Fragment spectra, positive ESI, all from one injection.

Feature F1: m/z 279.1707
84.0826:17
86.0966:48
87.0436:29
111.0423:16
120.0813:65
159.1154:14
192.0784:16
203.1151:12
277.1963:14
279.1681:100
Low-mass fragments fit 120.0813 C8H10N+, 87.0436 C4H7O2+, 86.0966 C5H12N+. Candidate ion formulas, none certain: C15H23N2O3+, score 0.32. tR 162 s.

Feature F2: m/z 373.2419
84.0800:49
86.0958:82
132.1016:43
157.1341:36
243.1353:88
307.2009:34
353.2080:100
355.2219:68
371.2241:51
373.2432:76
Best ion formula, uncertain: C17H33N4O5+. Confidence 0.71. tR 162 s.
Peaks:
373.2432 = C17H33N4O5+ (precursor)
243.1353 = C11H19N2O4+
157.1341 = C8H17N2O+
132.1016 = C6H14NO2+
86.0958 = C5H12N+
84.0800 = C5H10N+

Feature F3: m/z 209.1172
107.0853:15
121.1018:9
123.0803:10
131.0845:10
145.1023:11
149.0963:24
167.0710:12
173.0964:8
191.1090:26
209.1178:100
Ion formula C12H17O3+; adduct and structure open. tR 163 s.

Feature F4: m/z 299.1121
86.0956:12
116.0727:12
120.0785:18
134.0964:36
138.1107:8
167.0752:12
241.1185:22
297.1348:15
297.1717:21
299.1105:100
Low-mass fragments fit 134.0964 C9H12N+, 86.0956 C5H12N+. tR 163 s.

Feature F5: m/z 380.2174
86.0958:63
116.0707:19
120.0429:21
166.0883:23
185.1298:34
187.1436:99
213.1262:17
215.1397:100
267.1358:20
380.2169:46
Best ion formula, uncertain: C19H30N3O5+. Confidence 0.86. tR 163 s.
Peaks:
380.2169 = C19H30N3O5+ (precursor)
267.1358 = C16H17N3O+•
215.1397 = C10H19N2O3+
187.1436 = C9H19N2O2+
116.0707 = C5H10NO2+
86.0958 = C5H12N+
Chance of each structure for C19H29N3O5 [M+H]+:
Thr-Ile-Phe, CCC(C)C(NC(=O)C(N)C(C)O)C(=O)NC(Cc1ccccc1)C(=O)O: 15%
Thr-Leu-Phe, CC(C)CC(NC(=O)C(N)C(C)O)C(=O)NC(Cc1ccccc1)C(=O)O: 10%
Leu-Thr-Phe, CC(C)CC(N)C(=O)NC(C(=O)NC(Cc1ccccc1)C(=O)O)C(C)O: 7%
something else: 68%

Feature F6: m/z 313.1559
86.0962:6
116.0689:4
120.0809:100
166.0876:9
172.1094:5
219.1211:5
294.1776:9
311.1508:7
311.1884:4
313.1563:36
Ion C18H21N2O3+, likely [M+H]+ of C18H20N2O3; structure open. Likely class: Carboxylic acids and derivatives. A better scan would help confirm this. Confidence 0.91. tR 164 s.
Peaks:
313.1563 = C18H21N2O3+ (precursor)
120.0809 = C8H10N+
86.0962 = C5H12N+
Chance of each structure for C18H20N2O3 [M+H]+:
Phe-Phe, NC(Cc1ccccc1)C(=O)NC(Cc1ccccc1)C(=O)O: 32%
something else: 68%

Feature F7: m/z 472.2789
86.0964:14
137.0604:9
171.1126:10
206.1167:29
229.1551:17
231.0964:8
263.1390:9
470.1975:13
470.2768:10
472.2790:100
Low-mass fragments fit 137.0604 C8H9O2+, 86.0964 C5H12N+. tR 164 s.

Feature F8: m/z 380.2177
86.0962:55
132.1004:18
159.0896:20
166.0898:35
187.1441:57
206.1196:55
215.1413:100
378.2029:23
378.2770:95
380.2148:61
Low-mass fragments fit 86.0962 C5H12N+. tR 164 s.

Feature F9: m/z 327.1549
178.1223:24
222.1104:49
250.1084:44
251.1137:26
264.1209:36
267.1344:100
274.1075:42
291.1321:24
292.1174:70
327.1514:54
Precursor loses H2O + NH3 to 292.1174, C2H4O2 to 267.1344. Candidate ion formulas, none certain: C15H23N2O6+, score 0.83. Top candidate: [M+H]+ of C15H22N2O6. If C15H23N2O6+: fragment formulas: 292.1174 C15H18NO5+, 291.1321 C15H19N2O4+, 274.1075 C15H16NO4+, 267.1344 C13H19N2O4+, 250.1084 C13H16NO4+, 178.1223 C11H16NO+. tR 165 s.

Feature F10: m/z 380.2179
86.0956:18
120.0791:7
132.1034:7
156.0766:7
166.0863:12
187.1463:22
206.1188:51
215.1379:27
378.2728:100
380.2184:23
Best ion formula, uncertain: C19H30N3O5+. tR 165 s.

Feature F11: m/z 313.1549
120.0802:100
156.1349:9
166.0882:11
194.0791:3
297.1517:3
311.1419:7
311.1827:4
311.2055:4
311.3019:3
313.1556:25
[M+H]+ of C18H20N2O3; a weak lead is Phe-Phe, NC(Cc1ccccc1)C(=O)NC(Cc1ccccc1)C(=O)O or something close to it. Likely class: Carboxylic acids and derivatives. Confidence 0.58. tR 166 s.
Peaks:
313.1556 = C18H21N2O3+ (precursor)
120.0802 = C8H10N+
Chance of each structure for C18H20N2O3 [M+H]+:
Phe-Phe, NC(Cc1ccccc1)C(=O)NC(Cc1ccccc1)C(=O)O: 58%
Cc1ccc(NC(=O)NC(Cc2ccccc2)C(=O)O)cc1C: 4%
something else: 38%

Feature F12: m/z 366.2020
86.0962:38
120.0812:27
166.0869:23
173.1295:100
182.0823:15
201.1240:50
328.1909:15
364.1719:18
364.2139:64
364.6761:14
Best ion formula, uncertain: C18H28N3O5+. tR 166 s.

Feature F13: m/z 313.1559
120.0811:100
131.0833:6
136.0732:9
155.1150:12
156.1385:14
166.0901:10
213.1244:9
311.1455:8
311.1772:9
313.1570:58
Low-mass fragments fit 156.1385 C9H18NO+, 120.0811 C8H10N+. Candidate ion formulas, none certain: C18H21N2O3+, score 0.27. tR 167 s.

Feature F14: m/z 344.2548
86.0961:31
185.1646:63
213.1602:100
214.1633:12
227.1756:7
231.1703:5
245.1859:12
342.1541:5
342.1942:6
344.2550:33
[M+H]+ of C17H33N3O4; a weak lead is Ile-Val-Leu, CCC(C)C(N)C(=O)NC(C(=O)NC(CC(C)C)C(=O)O)C(C)C or something close to it. Likely class: Polypeptides. Confidence 0.51. tR 168 s.
Peaks:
344.2550 = C17H34N3O4+ (precursor)
245.1859 = C12H25N2O3+ (loss of C5H9NO)
231.1703 = C11H23N2O3+
227.1756 = C12H23N2O2+
213.1602 = C11H21N2O2+
185.1646 = C10H21N2O+
86.0961 = C5H12N+

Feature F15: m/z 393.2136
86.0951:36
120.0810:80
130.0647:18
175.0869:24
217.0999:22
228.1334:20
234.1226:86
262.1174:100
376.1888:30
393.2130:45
Ion C19H29N4O5+, likely [M+H]+ of C19H28N4O5; structure open. Likely class: Polypeptides. Confidence 0.97. tR 168 s.
Peaks:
376.1888 = C19H26N3O5+ (loss of NH3)
262.1174 = C13H16N3O3+
234.1226 = C12H16N3O2+
228.1334 = C10H18N3O3+
217.0999 = C17H13+
175.0869 = C10H11N2O+
130.0647 = C9H8N+
120.0810 = C8H10N+
Chance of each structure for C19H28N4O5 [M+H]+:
Asn-Phe-Leu, CC(C)CC(NC(=O)C(Cc1ccccc1)NC(=O)C(N)CC(N)=O)C(=O)O: 19%
Asn-Phe-Ile, CCC(C)C(NC(=O)C(Cc1ccccc1)NC(=O)C(N)CC(N)=O)C(=O)O: 3%
something else: 78%

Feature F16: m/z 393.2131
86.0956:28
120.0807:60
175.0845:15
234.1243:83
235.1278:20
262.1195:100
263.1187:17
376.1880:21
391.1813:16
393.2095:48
Ion C19H29N4O5+, likely [M+H]+ of C19H28N4O5; structure open. Confidence 0.97. tR 169 s.
Peaks:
393.2095 = C19H29N4O5+ (precursor)
376.1880 = C19H26N3O5+ (loss of NH3)
263.1187 = C17H15N2O+
262.1195 = C13H16N3O3+
234.1243 = C12H16N3O2+
120.0807 = C8H10N+
86.0956 = C5H12N+
Chance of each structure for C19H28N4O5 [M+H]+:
Asn-Phe-Leu, CC(C)CC(NC(=O)C(Cc1ccccc1)NC(=O)C(N)CC(N)=O)C(=O)O: 19%
Asn-Phe-Ile, CCC(C)C(NC(=O)C(Cc1ccccc1)NC(=O)C(N)CC(N)=O)C(=O)O: 3%
something else: 78%

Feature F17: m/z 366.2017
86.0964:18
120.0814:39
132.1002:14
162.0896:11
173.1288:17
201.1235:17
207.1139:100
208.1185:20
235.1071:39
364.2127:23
Ion C18H28N3O5+, likely [M+H]+ of C18H27N3O5; structure open. Likely class: Polypeptides. Confidence 0.92. tR 169 s.
Peaks:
235.1071 = C12H15N2O3+
207.1139 = C11H15N2O2+
201.1235 = C9H17N2O3+
173.1288 = C8H17N2O2+
120.0814 = C8H10N+
86.0964 = C5H12N+
Chance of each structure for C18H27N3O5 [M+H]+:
Ser-Phe-Ile, CCC(C)C(NC(=O)C(Cc1ccccc1)NC(=O)C(N)CO)C(=O)O: 17%
something else: 83%

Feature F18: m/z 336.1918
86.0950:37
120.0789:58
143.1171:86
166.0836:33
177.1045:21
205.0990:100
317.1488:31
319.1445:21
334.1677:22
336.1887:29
Best ion formula, uncertain: C17H26N3O4+. tR 170 s.

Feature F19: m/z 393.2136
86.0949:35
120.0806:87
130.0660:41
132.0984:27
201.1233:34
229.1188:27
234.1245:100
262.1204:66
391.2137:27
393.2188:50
Best ion formula, uncertain: C19H29N4O5+. Confidence 0.59. tR 170 s.
Peaks:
234.1245 = C12H16N3O2+
229.1188 = C10H17N2O4+
201.1233 = C9H17N2O3+
130.0660 = C9H8N+
120.0806 = C8H10N+
Chance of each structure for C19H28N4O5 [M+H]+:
CC(C)CC(NC(=O)C(Cc1ccccc1)NC(=O)CNC(=O)CN)C(=O)O: 14%
Asn-Phe-Leu, CC(C)CC(NC(=O)C(Cc1ccccc1)NC(=O)C(N)CC(N)=O)C(=O)O: 6%
Asn-Phe-Ile, CCC(C)C(NC(=O)C(Cc1ccccc1)NC(=O)C(N)CC(N)=O)C(=O)O: 5%
Phe-Asn-Ile, CCC(C)C(NC(=O)C(CC(N)=O)NC(=O)C(N)Cc1ccccc1)C(=O)O: 4%
something else: 71%

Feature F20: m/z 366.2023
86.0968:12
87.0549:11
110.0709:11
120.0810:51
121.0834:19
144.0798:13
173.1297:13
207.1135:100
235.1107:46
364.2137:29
Ion C18H28N3O5+, likely [M+H]+ of C18H27N3O5; structure open. Confidence 0.83. tR 171 s.
Peaks:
235.1107 = C17H15O+
207.1135 = C11H15N2O2+
144.0798 = C10H10N+
120.0810 = C8H10N+
110.0709 = C5H8N3+
87.0549 = C3H7N2O+
86.0968 = C5H12N+
Chance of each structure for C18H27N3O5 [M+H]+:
Ser-Phe-Leu, CC(C)CC(NC(=O)C(Cc1ccccc1)NC(=O)C(N)CO)C(=O)O: 15%
Tyr-Ala-Leu, CC(C)CC(NC(=O)C(C)NC(=O)C(N)Cc1ccc(O)cc1)C(=O)O: 11%
Ser-Phe-Ile, CCC(C)C(NC(=O)C(Cc1ccccc1)NC(=O)C(N)CO)C(=O)O: 8%
Ala-Tyr-Leu, CC(C)CC(NC(=O)C(Cc1ccc(O)cc1)NC(=O)C(C)N)C(=O)O: 6%
Phe-Ser-Leu, CC(C)CC(NC(=O)C(CO)NC(=O)C(N)Cc1ccccc1)C(=O)O: 5%
something else: 55%

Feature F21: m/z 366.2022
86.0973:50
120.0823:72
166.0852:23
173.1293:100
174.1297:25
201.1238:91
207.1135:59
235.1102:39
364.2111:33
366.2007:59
Ion C18H28N3O5+, likely [M+H]+ of C18H27N3O5; structure open. Confidence 0.79. tR 172 s.
Peaks:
366.2007 = C18H28N3O5+ (precursor)
235.1102 = C15H13N3+•
207.1135 = C11H15N2O2+
201.1238 = C9H17N2O3+
173.1293 = C8H17N2O2+
86.0973 = C5H12N+
Chance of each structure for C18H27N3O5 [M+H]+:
Leu-Ser-Phe, CC(C)CC(N)C(=O)NC(CO)C(=O)NC(Cc1ccccc1)C(=O)O: 10%
Ser-Leu-Phe, CC(C)CC(NC(=O)C(N)CO)C(=O)NC(Cc1ccccc1)C(=O)O: 10%
Ser-Ile-Phe, CCC(C)C(NC(=O)C(N)CO)C(=O)NC(Cc1ccccc1)C(=O)O: 9%
CC(C)CC(NC(=O)C(O)CN)C(=O)NC(Cc1ccccc1)C(=O)O: 5%
Ser-Phe-Leu, CC(C)CC(NC(=O)C(Cc1ccccc1)NC(=O)C(N)CO)C(=O)O: 4%
something else: 62%

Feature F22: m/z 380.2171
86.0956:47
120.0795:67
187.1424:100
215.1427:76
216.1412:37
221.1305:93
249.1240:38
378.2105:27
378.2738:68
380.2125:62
Low-mass fragments fit 86.0956 C5H12N+. tR 172 s.

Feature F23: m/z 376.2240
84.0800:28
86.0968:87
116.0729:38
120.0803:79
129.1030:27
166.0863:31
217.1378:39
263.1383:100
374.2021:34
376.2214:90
Ion C20H30N3O4+, likely [M+H]+ of C20H29N3O4; structure open. A better scan would help confirm this. Confidence 0.74. tR 174 s.
Peaks:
376.2214 = C20H30N3O4+ (precursor)
263.1383 = C14H19N2O3+
166.0863 = C9H12NO2+
129.1030 = C6H13N2O+
120.0803 = C8H10N+
86.0968 = C5H12N+
84.0800 = C5H10N+
Chance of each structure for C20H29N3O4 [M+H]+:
Phe-Pro-Ile, CCC(C)C(NC(=O)C1CCCN1C(=O)C(N)Cc1ccccc1)C(=O)O: 15%
Leu-Phe-Pro, CC(C)CC(N)C(=O)NC(Cc1ccccc1)C(=O)N1CCCC1C(=O)O: 7%
Ile-Phe-Pro, CCC(C)C(N)C(=O)NC(Cc1ccccc1)C(=O)N1CCCC1C(=O)O: 4%
something else: 74%

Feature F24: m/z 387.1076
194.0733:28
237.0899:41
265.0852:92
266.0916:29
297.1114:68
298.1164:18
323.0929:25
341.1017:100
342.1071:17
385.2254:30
Ion C20H19O8+, likely [M+H]+ of C20H18O8; structure open. A better scan would help confirm this. Confidence 0.86. tR 175 s.
Peaks:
341.1017 = C19H17O6+ (loss of CH2O2)
323.0929 = C19H15O5+ (loss of CH2O2 + H2O)
297.1114 = C18H17O4+ (loss of C2H2O4)
265.0852 = C17H13O3+
237.0899 = C16H13O2+
194.0733 = C14H10O+•
Chance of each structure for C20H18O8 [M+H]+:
Terphenolide, COc1cc(-c2ccc(O)cc2)c(OC)c(O)c1C1=CC(=O)OC1CC(=O)O: 8%
DCA-CC, COc1cc(C2Oc3c(OC)cc(C=CC(=O)O)cc3C2C(=O)O)ccc1O: 6%
COc1cc(C=C(C(=O)O)C(=Cc2ccc(O)c(OC)c2)C(=O)O)ccc1O: 4%
something else: 82%

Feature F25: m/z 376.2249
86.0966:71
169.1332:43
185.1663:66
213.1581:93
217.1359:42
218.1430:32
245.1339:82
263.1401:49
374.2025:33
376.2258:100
Low-mass fragments fit 86.0966 C5H12N+. tR 175 s.

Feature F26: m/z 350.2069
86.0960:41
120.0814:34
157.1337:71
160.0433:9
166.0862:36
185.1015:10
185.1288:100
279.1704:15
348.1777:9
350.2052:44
[M+H]+ of C18H27N3O4; a weak lead is Ala-Leu-Phe, CC(C)CC(NC(=O)C(C)N)C(=O)NC(Cc1ccccc1)C(=O)O or something close to it. Confidence 0.52. tR 176 s.
Peaks:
350.2052 = C18H28N3O4+ (precursor)
279.1704 = C15H23N2O3+ (loss of C3H5NO)
185.1288 = C9H17N2O2+
166.0862 = C9H12NO2+
157.1337 = C8H17N2O+
120.0814 = C8H10N+
86.0960 = C5H12N+
Chance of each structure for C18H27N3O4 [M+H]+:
Ala-Leu-Phe, CC(C)CC(NC(=O)C(C)N)C(=O)NC(Cc1ccccc1)C(=O)O: 40%
Ala-Ile-Phe, CCC(C)C(NC(=O)C(C)N)C(=O)NC(Cc1ccccc1)C(=O)O: 4%
Ala-Phe-Leu, CC(C)CC(NC(=O)C(Cc1ccccc1)NC(=O)C(C)N)C(=O)O: 3%
something else: 53%

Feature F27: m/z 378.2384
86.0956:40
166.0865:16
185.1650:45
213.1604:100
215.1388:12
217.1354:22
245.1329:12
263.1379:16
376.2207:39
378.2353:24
[M+H]+ of C20H31N3O4; a weak lead is Val-Leu-Phe, CC(C)CC(NC(=O)C(N)C(C)C)C(=O)NC(Cc1ccccc1)C(=O)O or something close to it. Likely class: Polypeptides. Confidence 0.50. tR 176 s.
Peaks:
378.2353 = C20H32N3O4+ (precursor)
263.1379 = C14H19N2O3+
245.1329 = C19H17+
215.1388 = C10H19N2O3+
213.1604 = C11H21N2O2+
185.1650 = C10H21N2O+
166.0865 = C9H12NO2+
86.0956 = C5H12N+
Chance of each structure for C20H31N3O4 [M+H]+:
Leu-Val-Phe, CC(C)CC(N)C(=O)NC(C(=O)NC(Cc1ccccc1)C(=O)O)C(C)C: 15%
Ile-Val-Phe, CCC(C)C(N)C(=O)NC(C(=O)NC(Cc1ccccc1)C(=O)O)C(C)C: 8%
Val-Ile-Phe, CCC(C)C(NC(=O)C(N)C(C)C)C(=O)NC(Cc1ccccc1)C(=O)O: 5%
Val-Leu-Phe, CC(C)CC(NC(=O)C(N)C(C)C)C(=O)NC(Cc1ccccc1)C(=O)O: 4%
something else: 68%

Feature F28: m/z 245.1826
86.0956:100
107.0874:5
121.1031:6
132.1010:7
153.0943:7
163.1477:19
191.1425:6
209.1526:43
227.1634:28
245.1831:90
No confident match or formula. tR 177 s.

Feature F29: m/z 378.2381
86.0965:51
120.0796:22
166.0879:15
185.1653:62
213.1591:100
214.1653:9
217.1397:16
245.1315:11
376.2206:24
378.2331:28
Best ion formula, uncertain: C20H32N3O4+. A better scan would help confirm this. Confidence 0.84. tR 178 s.
Peaks:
245.1315 = C19H17+
213.1591 = C11H21N2O2+
185.1653 = C10H21N2O+
86.0965 = C5H12N+
Chance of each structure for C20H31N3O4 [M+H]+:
Val-Ile-Phe, CCC(C)C(NC(=O)C(N)C(C)C)C(=O)NC(Cc1ccccc1)C(=O)O: 7%
Ile-Val-Phe, CCC(C)C(N)C(=O)NC(C(=O)NC(Cc1ccccc1)C(=O)O)C(C)C: 4%
Val-Leu-Phe, CC(C)CC(NC(=O)C(N)C(C)C)C(=O)NC(Cc1ccccc1)C(=O)O: 3%
Leu-Val-Phe, CC(C)CC(N)C(=O)NC(C(=O)NC(Cc1ccccc1)C(=O)O)C(C)C: 3%
something else: 83%

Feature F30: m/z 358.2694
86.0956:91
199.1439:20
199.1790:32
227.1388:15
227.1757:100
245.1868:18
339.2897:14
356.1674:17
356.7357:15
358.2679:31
Ion C18H36N3O4+, likely [M+H]+ of C18H35N3O4; structure open. Confidence 0.74. tR 178 s.
Peaks:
358.2679 = C18H36N3O4+ (precursor)
245.1868 = C12H25N2O3+
227.1757 = C12H23N2O2+
227.1388 = C11H19N2O3+
199.1439 = C10H19N2O2+
86.0956 = C5H12N+
Chance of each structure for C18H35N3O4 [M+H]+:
Leu-leu-leu, CC(C)CC(N)C(=O)NC(CC(C)C)C(=O)NC(CC(C)C)C(=O)O: 19%
Ile-Ile-Ile, CCC(C)C(N)C(=O)NC(C(=O)NC(C(=O)O)C(C)CC)C(C)CC: 9%
Leu-Leu-Ile, CCC(C)C(NC(=O)C(CC(C)C)NC(=O)C(N)CC(C)C)C(=O)O: 7%
Leu-Ile-Ile, CCC(C)C(NC(=O)C(NC(=O)C(N)CC(C)C)C(C)CC)C(=O)O: 7%
Ile-Ile-Leu, CCC(C)C(N)C(=O)NC(C(=O)NC(CC(C)C)C(=O)O)C(C)CC: 4%
something else: 54%

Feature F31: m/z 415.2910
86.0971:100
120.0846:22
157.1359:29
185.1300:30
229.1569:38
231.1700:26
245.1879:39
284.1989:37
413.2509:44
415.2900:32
Best ion formula, uncertain: C20H39N4O5+. A better scan would help confirm this. tR 178 s.

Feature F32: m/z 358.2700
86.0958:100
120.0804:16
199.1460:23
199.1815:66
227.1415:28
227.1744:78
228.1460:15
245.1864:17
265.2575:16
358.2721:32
Best ion formula, uncertain: C18H36N3O4+. Confidence 0.60. tR 179 s.
Peaks:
358.2721 = C18H36N3O4+ (precursor)
245.1864 = C12H25N2O3+
227.1744 = C12H23N2O2+
199.1815 = C11H23N2O+
120.0804 = C8H10N+
86.0958 = C5H12N+
Chance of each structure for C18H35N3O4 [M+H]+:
Leu-leu-leu, CC(C)CC(N)C(=O)NC(CC(C)C)C(=O)NC(CC(C)C)C(=O)O: 15%
Ile-Ile-Ile, CCC(C)C(N)C(=O)NC(C(=O)NC(C(=O)O)C(C)CC)C(C)CC: 7%
Leu-Ile-Ile, CCC(C)C(NC(=O)C(NC(=O)C(N)CC(C)C)C(C)CC)C(=O)O: 6%
Leu-Leu-Ile, CCC(C)C(NC(=O)C(CC(C)C)NC(=O)C(N)CC(C)C)C(=O)O: 6%
Ile-Leu-Leu, CCC(C)C(N)C(=O)NC(CC(C)C)C(=O)NC(CC(C)C)C(=O)O: 4%
something else: 62%

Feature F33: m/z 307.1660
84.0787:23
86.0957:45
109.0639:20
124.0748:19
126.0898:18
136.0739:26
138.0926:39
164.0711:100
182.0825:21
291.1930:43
Low-mass fragments fit 86.0957 C5H12N+. tR 180 s.

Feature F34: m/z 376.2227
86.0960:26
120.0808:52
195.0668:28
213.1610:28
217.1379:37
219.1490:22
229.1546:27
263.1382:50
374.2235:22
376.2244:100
Best ion formula, uncertain: C20H30N3O4+. Confidence 0.59. tR 181 s.
Peaks:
376.2244 = C20H30N3O4+ (precursor)
263.1382 = C14H19N2O3+
229.1546 = C11H21N2O3+
219.1490 = C13H19N2O+
213.1610 = C11H21N2O2+
195.0668 = C13H9NO+•
120.0808 = C8H10N+
86.0960 = C5H12N+
Chance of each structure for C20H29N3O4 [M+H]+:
Phe-Pro-Ile, CCC(C)C(NC(=O)C1CCCN1C(=O)C(N)Cc1ccccc1)C(=O)O: 15%
Leu-Pro-Phe, CC(C)CC(N)C(=O)N1CCCC1C(=O)NC(Cc1ccccc1)C(=O)O: 5%
Pro-Phe-Ile, CCC(C)C(NC(=O)C(Cc1ccccc1)NC(=O)C1CCCN1)C(=O)O: 5%
Ile-Phe-Pro, CCC(C)C(N)C(=O)NC(Cc1ccccc1)C(=O)N1CCCC1C(=O)O: 4%
something else: 71%

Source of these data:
Species: Mus musculus
MS platform: maXis
Study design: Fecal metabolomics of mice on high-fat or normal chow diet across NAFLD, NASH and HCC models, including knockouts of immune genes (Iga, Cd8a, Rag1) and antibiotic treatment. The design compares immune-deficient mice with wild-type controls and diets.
Treatment: normal chow diet
Time: 2-3 months
Extract: ethanol-water (9:1)
Strain: FVB
Method: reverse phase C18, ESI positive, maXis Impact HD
Antibiotics: none
Material: feces
Title: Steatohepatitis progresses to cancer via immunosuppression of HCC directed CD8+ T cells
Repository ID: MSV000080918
